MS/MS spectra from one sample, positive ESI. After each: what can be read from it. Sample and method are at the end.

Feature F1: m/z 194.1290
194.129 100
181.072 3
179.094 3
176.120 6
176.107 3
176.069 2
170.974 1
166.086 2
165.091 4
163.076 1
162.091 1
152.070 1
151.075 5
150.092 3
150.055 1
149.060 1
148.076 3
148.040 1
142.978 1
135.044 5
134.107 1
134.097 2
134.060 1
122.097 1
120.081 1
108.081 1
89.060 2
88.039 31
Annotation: Tentative composition C10H16N3O+. The call may need more than this one scan. Observed at 97 s.

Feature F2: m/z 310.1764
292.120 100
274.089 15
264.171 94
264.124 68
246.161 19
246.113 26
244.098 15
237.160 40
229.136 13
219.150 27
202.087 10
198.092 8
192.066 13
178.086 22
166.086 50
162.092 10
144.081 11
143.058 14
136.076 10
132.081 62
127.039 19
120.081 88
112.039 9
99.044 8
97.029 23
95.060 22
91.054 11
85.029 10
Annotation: Losses from the precursor: CH2O2 to 264.171, CH2O2 + H2O to 246.161. Small ions: 166.086 C9H12NO2+, 144.081 C10H10N+, 136.076 C8H10NO+, 132.081 C9H10N+, 127.039 C6H7O3+, 120.081 C8H10N+, 112.039 C5H6NO2+, 99.044 C5H7O2+, 97.029 C5H5O2+, 95.060 C5H7N2+, 91.054 C7H7+, 85.029 C4H5O2+. Observed at 100 s.

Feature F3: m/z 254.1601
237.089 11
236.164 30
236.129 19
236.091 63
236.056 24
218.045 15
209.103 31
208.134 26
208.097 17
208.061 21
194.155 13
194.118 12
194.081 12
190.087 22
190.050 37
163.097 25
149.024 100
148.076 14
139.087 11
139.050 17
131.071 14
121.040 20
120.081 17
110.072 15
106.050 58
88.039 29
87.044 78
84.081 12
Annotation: Composition C10H24NO6+; not identified further. A better scan would help confirm this. Observed at 136 s.

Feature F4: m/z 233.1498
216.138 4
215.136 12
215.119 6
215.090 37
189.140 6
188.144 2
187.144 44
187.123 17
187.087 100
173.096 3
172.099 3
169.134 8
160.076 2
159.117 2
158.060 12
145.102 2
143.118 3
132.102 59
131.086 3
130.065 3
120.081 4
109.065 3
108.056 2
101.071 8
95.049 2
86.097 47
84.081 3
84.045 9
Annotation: Ion C10H21N2O4+, likely [M+H]+ of C10H20N2O4; structure open. Observed at 139 s.

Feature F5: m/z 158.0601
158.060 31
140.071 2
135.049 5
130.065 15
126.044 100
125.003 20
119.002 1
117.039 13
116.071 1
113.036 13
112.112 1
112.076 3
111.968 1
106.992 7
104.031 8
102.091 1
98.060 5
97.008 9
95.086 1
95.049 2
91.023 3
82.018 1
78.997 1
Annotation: Composition C10H8NO+; not identified further. May be an in-source fragment. Much of the strong signal is not assigned to this ion. Observed at 117 s.

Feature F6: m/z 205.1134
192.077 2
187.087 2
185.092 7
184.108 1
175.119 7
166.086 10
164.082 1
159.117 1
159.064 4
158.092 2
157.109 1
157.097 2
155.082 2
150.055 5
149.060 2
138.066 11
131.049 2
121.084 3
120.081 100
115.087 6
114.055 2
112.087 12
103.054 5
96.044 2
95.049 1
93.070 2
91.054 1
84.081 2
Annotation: Small ions: 115.087 C5H11N2O+, 112.087 C5H10N3+. Observed at 125 s.

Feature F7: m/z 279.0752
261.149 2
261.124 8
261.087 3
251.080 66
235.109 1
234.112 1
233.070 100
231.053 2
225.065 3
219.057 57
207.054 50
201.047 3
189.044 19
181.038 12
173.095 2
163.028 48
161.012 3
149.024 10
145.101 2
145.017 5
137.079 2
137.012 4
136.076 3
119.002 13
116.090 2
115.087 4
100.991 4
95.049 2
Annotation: Likely metal adduct ion. Observed at 120 s.

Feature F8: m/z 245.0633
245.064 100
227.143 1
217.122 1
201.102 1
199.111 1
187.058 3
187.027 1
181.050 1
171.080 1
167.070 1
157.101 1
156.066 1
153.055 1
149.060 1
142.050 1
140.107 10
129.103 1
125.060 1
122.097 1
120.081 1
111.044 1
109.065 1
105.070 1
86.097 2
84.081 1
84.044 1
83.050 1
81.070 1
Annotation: Small ions: 171.080 C12H11O+, 157.101 C12H13+, 142.050 C6H8NO3+, 105.070 C8H9+, 84.044 C4H6NO+, 83.050 C5H7O+, 81.070 C6H9+. Observed at 136 s.

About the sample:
Source given for the study: environmental samples
Acquired on: Q Exactive
Study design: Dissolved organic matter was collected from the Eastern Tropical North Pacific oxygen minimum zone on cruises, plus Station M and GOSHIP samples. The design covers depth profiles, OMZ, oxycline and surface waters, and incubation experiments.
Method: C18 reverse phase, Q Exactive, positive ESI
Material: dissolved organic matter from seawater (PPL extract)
Extract: solid phase extraction (PPL), methanol
Title: Lab ETNP 2017 and 2018
Repository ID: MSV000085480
